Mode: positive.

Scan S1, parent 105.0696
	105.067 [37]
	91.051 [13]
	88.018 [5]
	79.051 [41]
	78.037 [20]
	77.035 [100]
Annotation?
The ion is C8H9+. A better scan would help confirm this. Much of the strong signal is not assigned to this ion. Retention time: 1.9 min.

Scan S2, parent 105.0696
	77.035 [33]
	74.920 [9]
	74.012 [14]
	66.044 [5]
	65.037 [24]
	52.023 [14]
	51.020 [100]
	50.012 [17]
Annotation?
Tentative composition C8H9+. Much of the strong signal is not assigned to this ion. Retention time: 1.9 min.

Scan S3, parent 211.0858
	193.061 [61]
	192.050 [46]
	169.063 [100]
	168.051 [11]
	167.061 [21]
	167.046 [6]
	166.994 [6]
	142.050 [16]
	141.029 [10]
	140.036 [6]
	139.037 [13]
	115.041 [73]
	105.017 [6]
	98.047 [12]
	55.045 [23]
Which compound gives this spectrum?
Likely formula C13H10N2O ([M+H]+, ion C13H11N2O+). A better scan would help confirm this. Estimated probability 0.75. Retention time: 2.0 min.

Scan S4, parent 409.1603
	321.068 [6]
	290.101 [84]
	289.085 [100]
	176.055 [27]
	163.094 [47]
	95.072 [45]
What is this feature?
Tentative composition C22H26NaO6+. A better scan would help confirm this. Retention time: 2.0 min.

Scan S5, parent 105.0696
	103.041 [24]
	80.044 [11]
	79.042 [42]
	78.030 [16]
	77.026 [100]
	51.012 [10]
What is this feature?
Tentative composition C8H9+. A better scan would help confirm this. Much of the strong signal is not assigned to this ion. Retention time: 2.0 min.

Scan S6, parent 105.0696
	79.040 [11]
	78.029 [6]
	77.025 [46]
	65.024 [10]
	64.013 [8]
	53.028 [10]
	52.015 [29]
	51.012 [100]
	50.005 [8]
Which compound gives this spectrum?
Tentative composition C8H9+. Much of the strong signal is not assigned to this ion. Retention time: 2.0 min.

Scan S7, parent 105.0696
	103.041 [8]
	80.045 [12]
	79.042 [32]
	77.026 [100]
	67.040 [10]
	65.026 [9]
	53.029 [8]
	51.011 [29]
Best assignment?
Tentative composition C8H9+. A better scan would help confirm this. Much of the strong signal is not assigned to this ion. Retention time: 2.0 min.

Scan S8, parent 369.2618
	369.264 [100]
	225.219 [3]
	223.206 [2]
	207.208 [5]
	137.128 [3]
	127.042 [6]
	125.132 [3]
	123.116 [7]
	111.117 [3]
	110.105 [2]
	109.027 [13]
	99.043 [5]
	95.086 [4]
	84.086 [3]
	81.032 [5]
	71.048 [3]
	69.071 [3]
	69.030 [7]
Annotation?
Precursor loses C6H10O4 to 223.206, C6H10O5 to 207.208. Peaks explained: 125.132 C9H17+, 123.116 C9H15+, 109.027 C6H5O2+, 99.043 C5H7O2+, 95.086 C7H11+, 81.032 C5H5O+. Tentative composition C21H37O5+. Estimated probability 0.61. Retention time: 2.1 min.

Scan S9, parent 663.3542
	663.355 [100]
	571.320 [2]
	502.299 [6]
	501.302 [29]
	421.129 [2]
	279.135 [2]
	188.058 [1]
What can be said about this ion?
Precursor loses C6H10O5 to 501.302. Tentative composition C31H52N4NaO10+. Another ion of the same compound would help confirm this. Estimated probability 0.52. Retention time: 2.1 min.

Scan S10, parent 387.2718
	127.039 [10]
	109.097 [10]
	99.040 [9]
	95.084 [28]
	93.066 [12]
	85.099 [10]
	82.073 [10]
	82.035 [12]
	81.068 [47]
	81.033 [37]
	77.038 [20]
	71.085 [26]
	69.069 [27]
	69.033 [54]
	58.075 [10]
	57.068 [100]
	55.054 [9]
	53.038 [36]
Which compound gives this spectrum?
Tentative composition C21H39O6+. Another ion of the same compound would help confirm this. Estimated probability 0.88. Retention time: 2.1 min.

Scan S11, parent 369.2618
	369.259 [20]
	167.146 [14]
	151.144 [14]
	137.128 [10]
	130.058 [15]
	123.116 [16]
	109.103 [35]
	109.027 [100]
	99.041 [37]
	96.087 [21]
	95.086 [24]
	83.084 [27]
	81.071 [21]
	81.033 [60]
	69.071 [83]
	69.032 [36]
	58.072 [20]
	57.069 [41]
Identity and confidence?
The ion is C21H37O5+. A better scan would help confirm this. Estimated probability 0.95. Retention time: 2.1 min.

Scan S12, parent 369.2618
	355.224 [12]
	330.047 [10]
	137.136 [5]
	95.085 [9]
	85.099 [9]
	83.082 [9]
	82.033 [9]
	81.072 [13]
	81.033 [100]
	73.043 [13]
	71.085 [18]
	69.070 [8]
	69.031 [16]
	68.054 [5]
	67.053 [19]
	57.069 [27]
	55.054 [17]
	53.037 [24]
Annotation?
Fragments with one fitting formula: 71.085 C5H11+, 69.070 C5H9+, 57.069 C4H9+, 55.054 C4H7+. Tentative formulas, best first: C21H37O5+ (45% of fragment height). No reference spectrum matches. Retention time: 2.1 min.

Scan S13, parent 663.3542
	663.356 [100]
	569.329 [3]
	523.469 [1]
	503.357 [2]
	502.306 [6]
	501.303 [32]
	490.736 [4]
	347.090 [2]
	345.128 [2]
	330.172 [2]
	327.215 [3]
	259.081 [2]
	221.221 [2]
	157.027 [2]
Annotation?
Precursor loses C6H10O5 to 501.303. Tentative composition C31H52N4NaO10+. Another ion of the same compound would help confirm this. Estimated probability 0.52. Retention time: 2.1 min.

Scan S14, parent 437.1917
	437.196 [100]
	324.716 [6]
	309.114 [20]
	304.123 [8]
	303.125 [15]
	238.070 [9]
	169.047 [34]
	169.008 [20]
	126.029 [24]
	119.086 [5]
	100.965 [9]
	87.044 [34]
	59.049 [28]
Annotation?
Tentative composition C24H30NaO6+. Another ion of the same compound would help confirm this. Estimated probability 0.76. Retention time: 2.1 min.

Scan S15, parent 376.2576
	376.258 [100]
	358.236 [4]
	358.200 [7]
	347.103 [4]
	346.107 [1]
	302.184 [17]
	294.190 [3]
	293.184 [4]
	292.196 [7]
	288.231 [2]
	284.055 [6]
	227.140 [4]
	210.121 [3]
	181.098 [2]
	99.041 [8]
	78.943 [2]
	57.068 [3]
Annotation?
Tentative composition C21H34N3O3+. A better scan would help confirm this. Retention time: 2.1 min.

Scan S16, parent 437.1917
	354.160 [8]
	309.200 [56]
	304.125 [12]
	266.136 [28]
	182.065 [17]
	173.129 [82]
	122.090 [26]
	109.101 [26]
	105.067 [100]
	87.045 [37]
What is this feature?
Tentative composition C24H30NaO6+. Another ion of the same compound would help confirm this. Estimated probability 0.79. Retention time: 2.2 min.

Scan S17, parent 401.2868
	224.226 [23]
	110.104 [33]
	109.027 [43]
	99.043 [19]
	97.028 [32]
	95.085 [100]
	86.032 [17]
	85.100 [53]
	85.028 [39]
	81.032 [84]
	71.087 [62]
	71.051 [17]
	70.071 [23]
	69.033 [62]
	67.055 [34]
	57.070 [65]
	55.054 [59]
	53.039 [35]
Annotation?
Fragment formulas: 95.085 C7H11+, 81.032 C5H5O+, 71.087 C5H11+, 57.070 C4H9+. Tentative composition C22H41O6+. Estimated probability 0.57. Retention time: 2.2 min.
Chance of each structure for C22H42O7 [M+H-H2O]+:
CCCCCCCCCCCCCCCC(=O)OCC1OC(O)C(O)C(O)C1O, p=0.14
not listed, p=0.86

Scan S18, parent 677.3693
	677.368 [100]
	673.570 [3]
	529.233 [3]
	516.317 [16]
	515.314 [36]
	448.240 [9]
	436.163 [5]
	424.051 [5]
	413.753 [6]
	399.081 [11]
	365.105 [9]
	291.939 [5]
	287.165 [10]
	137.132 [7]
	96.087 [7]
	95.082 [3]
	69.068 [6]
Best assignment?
Precursor loses C6H10O5 to 515.314. Fragments with one fitting formula: 69.068 C5H9+. No formula scored well. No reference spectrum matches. Retention time: 2.2 min.

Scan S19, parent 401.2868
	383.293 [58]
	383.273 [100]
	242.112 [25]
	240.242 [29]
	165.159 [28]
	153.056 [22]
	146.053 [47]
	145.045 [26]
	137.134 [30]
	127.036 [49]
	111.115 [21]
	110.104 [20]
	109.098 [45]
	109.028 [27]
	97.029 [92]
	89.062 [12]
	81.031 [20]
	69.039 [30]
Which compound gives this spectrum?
Tentative composition C20H42NaO6+. Another ion of the same compound would help confirm this. Estimated probability 0.74. Retention time: 2.2 min.

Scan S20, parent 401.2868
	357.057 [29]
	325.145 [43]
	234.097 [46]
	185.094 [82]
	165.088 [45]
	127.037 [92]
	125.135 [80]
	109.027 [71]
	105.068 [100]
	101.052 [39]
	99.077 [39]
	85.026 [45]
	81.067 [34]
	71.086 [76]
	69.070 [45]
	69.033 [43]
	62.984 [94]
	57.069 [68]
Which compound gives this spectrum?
Tentative composition C20H42NaO6+. Another ion of the same compound would help confirm this. Estimated probability 0.54. Retention time: 2.2 min.

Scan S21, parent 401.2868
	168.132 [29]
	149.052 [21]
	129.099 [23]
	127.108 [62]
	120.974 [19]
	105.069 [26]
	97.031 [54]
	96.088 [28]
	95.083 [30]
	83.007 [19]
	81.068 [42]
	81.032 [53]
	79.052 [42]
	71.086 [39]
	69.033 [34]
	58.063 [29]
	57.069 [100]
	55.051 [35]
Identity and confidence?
Tentative composition C22H41O6+. Much of the strong signal is not assigned to this ion. Retention time: 2.2 min.

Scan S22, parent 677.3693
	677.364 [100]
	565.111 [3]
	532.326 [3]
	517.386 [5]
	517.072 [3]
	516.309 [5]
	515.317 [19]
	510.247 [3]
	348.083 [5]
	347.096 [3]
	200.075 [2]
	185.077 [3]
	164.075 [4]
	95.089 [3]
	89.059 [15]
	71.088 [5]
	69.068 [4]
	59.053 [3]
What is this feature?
Precursor loses C6H10O5 to 515.317. Fragments with one fitting formula: 89.059 C4H9O2+, 69.068 C5H9+. No formula scored well. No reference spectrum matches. Retention time: 2.2 min.

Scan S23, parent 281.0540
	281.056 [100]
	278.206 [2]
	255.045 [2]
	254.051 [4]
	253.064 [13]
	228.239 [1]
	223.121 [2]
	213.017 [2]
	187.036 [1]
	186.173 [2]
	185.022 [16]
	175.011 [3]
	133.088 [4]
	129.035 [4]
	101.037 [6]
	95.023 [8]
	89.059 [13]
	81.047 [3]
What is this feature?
Fragments with one fitting formula: 89.059 C4H9O2+. No formula scored well. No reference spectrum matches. Retention time: 2.2 min.

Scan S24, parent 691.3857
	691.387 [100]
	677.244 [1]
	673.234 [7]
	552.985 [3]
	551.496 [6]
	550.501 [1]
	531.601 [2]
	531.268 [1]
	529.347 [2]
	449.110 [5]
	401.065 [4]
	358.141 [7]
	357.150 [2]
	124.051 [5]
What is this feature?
The ion is C32H60NaO14+. A better scan would help confirm this. Retention time: 2.3 min.

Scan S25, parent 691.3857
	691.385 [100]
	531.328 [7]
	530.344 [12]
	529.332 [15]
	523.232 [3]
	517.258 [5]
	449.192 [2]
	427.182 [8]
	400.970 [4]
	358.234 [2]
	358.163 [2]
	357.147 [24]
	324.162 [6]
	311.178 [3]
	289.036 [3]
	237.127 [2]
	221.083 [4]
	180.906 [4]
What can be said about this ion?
Precursor loses C6H10O5 to 529.332. Tentative composition C32H60NaO14+. Retention time: 2.3 min.

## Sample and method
Source: Antarctic bacteria
Mass spectrometer: Agilent QTOF
This injection: treatment: untreated control; medium: R2YE
Study: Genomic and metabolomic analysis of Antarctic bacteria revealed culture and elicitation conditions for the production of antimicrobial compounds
Tags: Metabolome, Antarctic, Bacteria
Accession: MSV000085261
